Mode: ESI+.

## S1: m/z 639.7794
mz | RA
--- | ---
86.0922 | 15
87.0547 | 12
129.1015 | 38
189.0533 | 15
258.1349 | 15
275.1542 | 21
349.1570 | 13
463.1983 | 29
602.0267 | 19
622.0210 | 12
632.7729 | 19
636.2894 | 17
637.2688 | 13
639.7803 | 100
By mass alone: 87.0547 C3H7N2O+. RT = 3.6 min

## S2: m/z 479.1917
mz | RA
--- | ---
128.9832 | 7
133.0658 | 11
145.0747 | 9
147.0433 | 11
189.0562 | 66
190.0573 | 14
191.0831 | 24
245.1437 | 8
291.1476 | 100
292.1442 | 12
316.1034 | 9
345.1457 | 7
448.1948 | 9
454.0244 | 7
No confident match or formula. RT = 3.7 min

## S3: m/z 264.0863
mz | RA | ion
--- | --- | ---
115.0550 | 16 | C9H7+
116.0590 | 5 | 
124.0554 | 5 | 
133.0616 | 7 | 
143.0263 | 4 | 
143.0497 | 11 | C10H7O+
147.0435 | 4 | C9H7O2+
161.0604 | 5 | 
170.9921 | 5 | 
189.0549 | 100 | C11H9O3+
190.0560 | 13 | 
220.0509 | 4 | 
227.0221 | 4 | 
240.9203 | 4 | 
Tentative composition C13H14NO5+. Estimated probability 0.88. RT = 2.3 min

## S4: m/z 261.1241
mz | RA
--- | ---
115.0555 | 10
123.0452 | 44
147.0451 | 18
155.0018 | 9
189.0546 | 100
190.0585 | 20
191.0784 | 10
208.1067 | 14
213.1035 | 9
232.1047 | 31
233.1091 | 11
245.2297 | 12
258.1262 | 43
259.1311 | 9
Tentative composition C14H17N2O3+. RT = 3.4 min

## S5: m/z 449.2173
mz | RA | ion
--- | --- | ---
117.0704 | 15 | C9H9+
132.1029 | 10 | 
146.0775 | 7 | 
173.0592 | 100 | C11H9O2+
174.0139 | 7 | 
174.0620 | 21 | 
205.1630 | 7 | 
258.1270 | 6 | 
275.1481 | 12 | C13H23O6+
277.1689 | 25 | 
278.1744 | 8 | 
299.1452 | 12 | 
447.2108 | 15 | 
449.2183 | 40 | 
Tentative composition C24H33O8+. Estimated probability 0.52. RT = 3.6 min

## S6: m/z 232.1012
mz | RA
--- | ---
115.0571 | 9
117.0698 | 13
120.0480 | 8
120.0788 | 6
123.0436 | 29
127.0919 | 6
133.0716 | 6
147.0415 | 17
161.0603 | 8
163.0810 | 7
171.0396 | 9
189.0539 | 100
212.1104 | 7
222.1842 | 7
Not annotated. RT = 3.4 min

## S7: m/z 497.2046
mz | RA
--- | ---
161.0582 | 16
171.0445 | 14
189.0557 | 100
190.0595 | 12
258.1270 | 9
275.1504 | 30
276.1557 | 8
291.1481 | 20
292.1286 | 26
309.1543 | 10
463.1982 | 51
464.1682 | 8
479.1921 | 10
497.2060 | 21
Precursor loses H2O to 479.1921. Candidate ion formulas, none certain: C25H29N4O7+ 0.10. RT = 3.3 min

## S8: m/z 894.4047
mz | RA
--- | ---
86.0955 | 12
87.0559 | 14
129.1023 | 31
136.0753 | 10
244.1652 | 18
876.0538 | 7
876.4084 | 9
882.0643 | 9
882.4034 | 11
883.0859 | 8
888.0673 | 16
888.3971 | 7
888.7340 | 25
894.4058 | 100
By mass alone: 129.1023 C6H13N2O+, 87.0559 C3H7N2O+, 86.0955 C5H12N+. RT = 3.5 min

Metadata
Species: Homo sapiens
MS platform: impact
Preparation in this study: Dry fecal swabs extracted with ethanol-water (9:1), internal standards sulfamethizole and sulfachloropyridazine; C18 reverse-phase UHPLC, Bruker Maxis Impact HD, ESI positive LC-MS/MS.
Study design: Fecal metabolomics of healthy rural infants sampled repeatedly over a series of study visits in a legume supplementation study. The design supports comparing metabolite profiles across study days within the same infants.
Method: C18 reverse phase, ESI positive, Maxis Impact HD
Time: day 0
Material: feces
Extract: ethanol-water (9:1)
Clinical group: healthy
Data set: Malawi Legume Study
MassIVE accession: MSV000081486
